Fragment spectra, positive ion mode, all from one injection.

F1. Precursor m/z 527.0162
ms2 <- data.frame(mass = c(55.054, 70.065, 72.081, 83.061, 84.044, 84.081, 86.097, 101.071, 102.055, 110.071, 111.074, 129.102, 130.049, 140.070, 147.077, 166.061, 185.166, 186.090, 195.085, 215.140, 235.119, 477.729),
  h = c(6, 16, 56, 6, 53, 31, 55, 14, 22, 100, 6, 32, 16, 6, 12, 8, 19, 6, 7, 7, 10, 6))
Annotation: Fragments with one fitting formula: 129.102 C6H13N2O+, 110.071 C5H8N3+, 102.055 C4H8NO2+, 86.097 C5H12N+, 84.081 C5H10N+, 84.044 C4H6NO+, 72.081 C4H10N+, 70.065 C4H8N+. The spectrum may be mixed. Elutes at 5.4 min. Energy setting: 32.

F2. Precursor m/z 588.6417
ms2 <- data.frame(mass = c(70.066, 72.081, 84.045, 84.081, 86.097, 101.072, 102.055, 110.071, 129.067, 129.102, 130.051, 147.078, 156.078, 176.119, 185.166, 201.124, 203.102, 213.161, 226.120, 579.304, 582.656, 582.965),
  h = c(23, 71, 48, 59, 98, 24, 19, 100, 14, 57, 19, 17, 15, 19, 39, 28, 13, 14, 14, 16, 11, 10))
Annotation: Fragments with one fitting formula: 129.102 C6H13N2O+, 110.071 C5H8N3+, 101.072 C4H9N2O+, 86.097 C5H12N+, 84.081 C5H10N+, 84.045 C4H6NO+, 72.081 C4H10N+, 70.066 C4H8N+. The spectrum may be mixed. Elutes at 5.4 min. Energy setting: 32.

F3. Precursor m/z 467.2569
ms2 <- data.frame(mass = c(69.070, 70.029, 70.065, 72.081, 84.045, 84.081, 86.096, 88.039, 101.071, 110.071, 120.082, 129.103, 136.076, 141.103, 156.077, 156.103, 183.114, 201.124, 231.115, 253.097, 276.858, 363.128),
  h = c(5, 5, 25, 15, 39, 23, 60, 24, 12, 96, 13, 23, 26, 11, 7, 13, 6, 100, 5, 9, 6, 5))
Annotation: Fragments with one fitting formula: 136.076 C8H10NO+, 129.103 C6H13N2O+, 110.071 C5H8N3+, 88.039 C3H6NO2+, 86.096 C5H12N+, 84.081 C5H10N+, 84.045 C4H6NO+, 70.065 C4H8N+. The spectrum may be mixed. Elutes at 5.4 min. Energy setting: 32.

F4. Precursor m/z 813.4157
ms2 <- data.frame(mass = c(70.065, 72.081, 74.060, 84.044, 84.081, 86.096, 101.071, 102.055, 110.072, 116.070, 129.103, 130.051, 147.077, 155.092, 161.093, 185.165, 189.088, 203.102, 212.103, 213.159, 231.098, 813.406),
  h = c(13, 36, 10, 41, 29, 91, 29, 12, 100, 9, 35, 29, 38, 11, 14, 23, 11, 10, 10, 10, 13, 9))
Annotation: Fragments with one fitting formula: 147.077 C5H11N2O3+, 130.051 C5H8NO3+, 110.072 C5H8N3+, 101.071 C4H9N2O+, 86.096 C5H12N+, 84.081 C5H10N+, 84.044 C4H6NO+, 72.081 C4H10N+. The spectrum may be mixed. Elutes at 5.5 min. Energy setting: 32.

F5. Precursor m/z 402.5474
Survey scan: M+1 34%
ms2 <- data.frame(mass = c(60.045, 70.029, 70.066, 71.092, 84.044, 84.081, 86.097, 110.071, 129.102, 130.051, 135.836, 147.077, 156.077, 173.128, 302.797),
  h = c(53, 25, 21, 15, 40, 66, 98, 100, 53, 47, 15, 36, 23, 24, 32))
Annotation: Fragments with one fitting formula: 156.077 C6H10N3O2+, 147.077 C5H11N2O3+, 129.102 C6H13N2O+, 110.071 C5H8N3+, 86.097 C5H12N+, 84.081 C5H10N+, 70.029 C3H4NO+, 60.045 C2H6NO+. Elutes at 5.5 min. Energy setting: 32.

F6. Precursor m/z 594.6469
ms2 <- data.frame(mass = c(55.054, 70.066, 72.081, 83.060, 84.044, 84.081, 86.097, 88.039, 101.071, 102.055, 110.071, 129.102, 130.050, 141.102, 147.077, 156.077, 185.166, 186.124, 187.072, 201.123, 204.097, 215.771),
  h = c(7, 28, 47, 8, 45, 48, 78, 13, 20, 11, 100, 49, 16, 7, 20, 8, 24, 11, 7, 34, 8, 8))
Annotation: Fragments with one fitting formula: 147.077 C5H11N2O3+, 129.102 C6H13N2O+, 110.071 C5H8N3+, 86.097 C5H12N+, 84.081 C5H10N+, 84.044 C4H6NO+, 72.081 C4H10N+, 70.066 C4H8N+. The spectrum may be mixed. Elutes at 5.5 min. Energy setting: 32.

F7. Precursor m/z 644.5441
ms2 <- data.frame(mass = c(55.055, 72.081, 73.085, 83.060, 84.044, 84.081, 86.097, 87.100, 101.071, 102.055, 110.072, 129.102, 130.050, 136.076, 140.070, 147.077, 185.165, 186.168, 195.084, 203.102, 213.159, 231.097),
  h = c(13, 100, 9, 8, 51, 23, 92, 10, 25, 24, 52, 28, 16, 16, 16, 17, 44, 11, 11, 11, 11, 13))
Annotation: Fragments with one fitting formula: 129.102 C6H13N2O+, 110.072 C5H8N3+, 102.055 C4H8NO2+, 101.071 C4H9N2O+, 86.097 C5H12N+, 84.081 C5H10N+, 84.044 C4H6NO+, 72.081 C4H10N+. The spectrum may be mixed. Elutes at 5.5 min. Energy setting: 32.

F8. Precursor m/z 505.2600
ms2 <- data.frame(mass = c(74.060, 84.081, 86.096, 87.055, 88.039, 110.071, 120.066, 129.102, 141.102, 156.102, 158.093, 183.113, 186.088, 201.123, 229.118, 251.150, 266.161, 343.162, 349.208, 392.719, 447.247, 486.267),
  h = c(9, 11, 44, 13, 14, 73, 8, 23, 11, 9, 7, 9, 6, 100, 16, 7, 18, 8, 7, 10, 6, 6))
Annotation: Fragments with one fitting formula: 156.102 C8H14NO2+, 141.102 C7H13N2O+, 129.102 C6H13N2O+, 110.071 C5H8N3+, 88.039 C3H6NO2+, 87.055 C3H7N2O+, 86.096 C5H12N+, 84.081 C5H10N+. Elutes at 5.5 min. Energy setting: 32.

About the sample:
Source: Homo sapiens
Mass spectrometer: Thermo Q Exactive HF-X Orbitrap
This injection: clinical group: low semen quality; material: seminal plasma; birth outcome: Live birth; chromatography: Reversed phase; Acquity UPLC HSS T3 C18 (100 x 2.1mm, 1.8um); seminal quality: LSQ
Study: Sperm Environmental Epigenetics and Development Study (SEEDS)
